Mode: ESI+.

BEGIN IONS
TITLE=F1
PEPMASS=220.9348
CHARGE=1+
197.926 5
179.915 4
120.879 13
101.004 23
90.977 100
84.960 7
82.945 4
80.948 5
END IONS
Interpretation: Reads as inorganic or metal-containing ion. tR 44 s.

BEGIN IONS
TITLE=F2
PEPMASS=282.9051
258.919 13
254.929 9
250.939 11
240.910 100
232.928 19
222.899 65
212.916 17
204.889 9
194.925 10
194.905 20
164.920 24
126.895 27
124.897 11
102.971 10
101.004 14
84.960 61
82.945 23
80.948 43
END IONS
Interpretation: Reads as inorganic or metal-containing ion. tR 45 s.

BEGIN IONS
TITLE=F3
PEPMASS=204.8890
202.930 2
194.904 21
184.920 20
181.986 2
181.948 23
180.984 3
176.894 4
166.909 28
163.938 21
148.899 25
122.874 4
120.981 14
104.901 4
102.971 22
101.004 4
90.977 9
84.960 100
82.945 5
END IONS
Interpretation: Reads as inorganic or metal-containing ion. tR 46 s.

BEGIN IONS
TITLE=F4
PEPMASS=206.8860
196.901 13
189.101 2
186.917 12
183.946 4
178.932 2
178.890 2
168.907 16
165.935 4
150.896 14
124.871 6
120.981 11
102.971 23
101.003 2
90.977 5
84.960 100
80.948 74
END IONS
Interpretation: Reads as inorganic or metal-containing ion. tR 47 s.

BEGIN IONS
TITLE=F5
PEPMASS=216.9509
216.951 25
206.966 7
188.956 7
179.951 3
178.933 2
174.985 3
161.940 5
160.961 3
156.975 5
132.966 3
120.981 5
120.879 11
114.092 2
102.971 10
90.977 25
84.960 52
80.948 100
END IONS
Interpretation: Reads as inorganic or metal-containing ion. tR 47 s.

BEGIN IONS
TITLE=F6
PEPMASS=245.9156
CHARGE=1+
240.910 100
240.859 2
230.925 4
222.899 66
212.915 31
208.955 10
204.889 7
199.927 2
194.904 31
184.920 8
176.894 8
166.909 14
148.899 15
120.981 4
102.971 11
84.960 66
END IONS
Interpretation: Reads as inorganic or metal-containing ion. tR 47 s.

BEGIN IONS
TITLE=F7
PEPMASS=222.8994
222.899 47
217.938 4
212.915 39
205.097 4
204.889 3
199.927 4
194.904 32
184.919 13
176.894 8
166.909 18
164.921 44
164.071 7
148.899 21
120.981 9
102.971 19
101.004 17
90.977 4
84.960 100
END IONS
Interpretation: Reads as inorganic or metal-containing ion. tR 48 s.

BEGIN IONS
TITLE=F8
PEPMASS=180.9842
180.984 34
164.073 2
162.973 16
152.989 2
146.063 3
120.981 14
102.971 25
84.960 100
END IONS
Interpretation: Likely calcium adduct ion: CaC3H9O4S+. tR 48 s.

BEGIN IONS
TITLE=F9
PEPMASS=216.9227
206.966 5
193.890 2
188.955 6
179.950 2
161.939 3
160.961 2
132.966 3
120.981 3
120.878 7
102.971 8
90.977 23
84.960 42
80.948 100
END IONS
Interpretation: Reads as inorganic or metal-containing ion. tR 49 s.

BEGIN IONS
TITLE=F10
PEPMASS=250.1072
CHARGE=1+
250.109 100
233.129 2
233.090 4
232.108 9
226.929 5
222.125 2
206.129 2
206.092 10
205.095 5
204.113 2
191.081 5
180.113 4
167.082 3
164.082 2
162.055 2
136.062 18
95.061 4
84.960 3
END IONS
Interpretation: Low-mass fragments fit 136.062 C5H6N5+, 95.061 C5H7N2+. tR 56 s.

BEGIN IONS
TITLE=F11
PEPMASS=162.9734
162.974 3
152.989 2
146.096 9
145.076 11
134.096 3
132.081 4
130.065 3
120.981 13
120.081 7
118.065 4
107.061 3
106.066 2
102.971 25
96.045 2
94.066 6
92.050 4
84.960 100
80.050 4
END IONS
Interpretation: Likely calcium adduct ion: CaC3H7O3S+. tR 57 s.

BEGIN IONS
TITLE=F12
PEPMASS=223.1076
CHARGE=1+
223.109 100 C11H15N2O3+ precursor
212.915 6
206.094 4
205.097 22 C11H13N2O2+
194.904 9
179.118 4 C10H15N2O+
178.098 7
178.086 4
177.102 8 C10H13N2O+
166.910 4
164.921 6
164.070 51 C9H10NO2+
163.087 4 C9H11N2O+
126.066 5
121.101 3 C9H13+
121.076 4 C7H9N2+
102.970 4
84.960 20
END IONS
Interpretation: Ion formula probably C11H15N2O3+. tR 59 s.

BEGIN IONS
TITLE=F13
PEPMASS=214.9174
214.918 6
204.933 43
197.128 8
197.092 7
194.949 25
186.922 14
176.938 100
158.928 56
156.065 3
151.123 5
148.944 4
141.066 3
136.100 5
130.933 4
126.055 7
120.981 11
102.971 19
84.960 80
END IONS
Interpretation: Reads as inorganic or metal-containing ion. tR 60 s.

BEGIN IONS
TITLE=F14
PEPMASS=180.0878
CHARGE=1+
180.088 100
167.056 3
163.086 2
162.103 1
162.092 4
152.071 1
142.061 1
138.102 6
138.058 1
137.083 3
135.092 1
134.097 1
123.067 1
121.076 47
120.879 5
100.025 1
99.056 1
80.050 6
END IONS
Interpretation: Likely formula C7H9N5O ([M+H]+, ion C7H10N5O+). tR 66 s.

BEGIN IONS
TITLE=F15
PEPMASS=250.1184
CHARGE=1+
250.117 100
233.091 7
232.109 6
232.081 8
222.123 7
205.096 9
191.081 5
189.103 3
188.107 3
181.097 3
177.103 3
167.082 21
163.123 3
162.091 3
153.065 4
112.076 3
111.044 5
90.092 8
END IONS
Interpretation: Precursor loses H2O to 232.109, CO to 222.123. Low-mass fragments fit 167.082 C8H11N2O2+, 163.123 C10H15N2+, 162.091 C10H12NO+, 112.076 C6H10NO+, 111.044 C6H7O2+, 90.092 C4H12NO+. tR 66 s.

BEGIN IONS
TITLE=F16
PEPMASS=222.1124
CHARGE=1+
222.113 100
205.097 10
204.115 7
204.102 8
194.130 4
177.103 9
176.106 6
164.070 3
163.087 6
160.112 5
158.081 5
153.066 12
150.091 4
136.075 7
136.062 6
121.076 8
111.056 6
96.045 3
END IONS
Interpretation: Ion formula probably C12H16NO3+. This ion alone may not settle the call. tR 70 s.

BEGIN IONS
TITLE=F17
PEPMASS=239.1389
239.139 100 C12H19N2O3+ precursor
222.124 1
221.129 4 C12H17N2O2+
221.093 4
211.107 14 C10H15N2O3+
195.113 2 C10H15N2O2+
194.099 1
193.134 4 C11H17N2O+
193.098 4 C10H13N2O2+
181.097 2 C9H13N2O2+
179.082 1 C9H11N2O2+
177.102 1 C10H13N2O+
153.065 3 C7H9N2O2+
151.123 2 C9H15N2+
151.087 1 C8H11N2O+
149.107 1 C9H13N2+
136.076 1 C8H10NO+
100.076 2 C5H10NO+
END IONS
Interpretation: Ion formula probably C12H19N2O3+. tR 71 s.

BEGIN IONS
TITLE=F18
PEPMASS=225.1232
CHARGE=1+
225.123 100 C11H17N2O3+ precursor
207.113 14 C11H15N2O2+
180.101 2 C10H14NO2+
179.119 7 C10H15N2O+
166.086 3 C9H12NO2+
165.102 2 C9H13N2O+
165.066 3 C8H9N2O2+
163.122 3 C10H15N2+
161.107 8 C10H13N2+
161.080 2
138.066 2
137.071 2 C7H9N2O+
124.076 2 C7H10NO+
120.068 2 C7H8N2+•
119.085 2 C9H11+
113.071 2 C5H9N2O+
108.044 2 C6H6NO+
83.050 2 C5H7O+
END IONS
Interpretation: Likely formula C11H16N2O3 ([M+H]+, ion C11H17N2O3+). tR 78 s.

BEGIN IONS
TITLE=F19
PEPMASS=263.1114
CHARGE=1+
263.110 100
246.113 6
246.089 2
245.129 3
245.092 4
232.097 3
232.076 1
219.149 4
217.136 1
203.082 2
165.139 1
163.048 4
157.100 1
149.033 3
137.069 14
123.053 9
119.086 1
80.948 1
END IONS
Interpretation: Low-mass fragments fit 119.086 C9H11+. tR 82 s.

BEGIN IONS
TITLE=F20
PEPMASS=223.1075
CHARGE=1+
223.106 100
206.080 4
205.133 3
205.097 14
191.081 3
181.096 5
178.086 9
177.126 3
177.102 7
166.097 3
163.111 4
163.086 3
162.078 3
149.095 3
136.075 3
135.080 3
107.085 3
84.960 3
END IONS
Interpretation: Precursor loses H2O to 205.097, CH3NO to 178.086, CH2O2 to 177.102, C2H4O2 to 163.086. Low-mass fragments fit 166.097 C8H12N3O+, 162.078 C7H8N5+, 107.085 C8H11+. tR 82 s.

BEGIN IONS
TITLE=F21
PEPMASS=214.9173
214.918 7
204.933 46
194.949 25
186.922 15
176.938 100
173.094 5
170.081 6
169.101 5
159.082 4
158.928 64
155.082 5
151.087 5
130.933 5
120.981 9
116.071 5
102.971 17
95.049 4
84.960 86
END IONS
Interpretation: Reads as inorganic or metal-containing ion. tR 92 s.

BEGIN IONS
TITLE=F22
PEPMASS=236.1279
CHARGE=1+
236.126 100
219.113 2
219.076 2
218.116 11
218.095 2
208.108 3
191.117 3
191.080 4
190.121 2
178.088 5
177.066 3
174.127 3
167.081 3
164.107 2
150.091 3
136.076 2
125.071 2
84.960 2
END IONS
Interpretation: Low-mass fragments fit 164.107 C10H14NO+, 150.091 C9H12NO+, 136.076 C8H10NO+. tR 98 s.

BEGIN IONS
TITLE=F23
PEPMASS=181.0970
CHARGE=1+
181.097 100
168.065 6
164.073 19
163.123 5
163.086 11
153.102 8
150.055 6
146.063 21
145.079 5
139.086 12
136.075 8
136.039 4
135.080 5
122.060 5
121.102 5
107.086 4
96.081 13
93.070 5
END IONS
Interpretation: Ion formula probably C9H13N2O2+. tR 98 s.

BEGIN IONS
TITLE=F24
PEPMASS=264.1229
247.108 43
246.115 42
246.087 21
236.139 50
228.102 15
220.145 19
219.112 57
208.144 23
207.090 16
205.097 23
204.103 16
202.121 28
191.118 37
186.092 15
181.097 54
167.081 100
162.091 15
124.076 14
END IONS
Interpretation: Precursor loses 2 H2O to 228.102, C2H4O2 to 204.103. Low-mass fragments fit 124.076 C7H10NO+. tR 106 s.

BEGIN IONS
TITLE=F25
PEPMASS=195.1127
195.112 59 C10H15N2O2+ precursor
177.102 20 C10H13N2O+
177.066 2
167.118 4
154.086 2
153.102 3
151.096 4
150.091 2
149.107 8 C9H13N2+
149.096 3
136.076 5 C8H10NO+
135.080 2
133.086 24
110.060 2
107.071 5
89.060 100
END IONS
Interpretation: Likely formula C10H14N2O2 ([M+H]+, ion C10H15N2O2+). tR 107 s.
Ranked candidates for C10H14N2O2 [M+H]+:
  11% O=C1C2CCCN2C(=O)C2CCCN12
  4% Laccarin, CC(O)=C1C(O)=NC2C1=NCCC2C
  85% not listed

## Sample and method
Source given for the study: environmental samples
Instrument: Q Exactive
Study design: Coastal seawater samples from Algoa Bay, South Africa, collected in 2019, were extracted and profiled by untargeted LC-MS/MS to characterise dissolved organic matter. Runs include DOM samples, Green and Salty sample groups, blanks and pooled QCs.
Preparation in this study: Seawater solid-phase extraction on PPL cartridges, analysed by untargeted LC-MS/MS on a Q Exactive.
Extract: PPL solid-phase extraction
Material: coastal sea water DOM
Data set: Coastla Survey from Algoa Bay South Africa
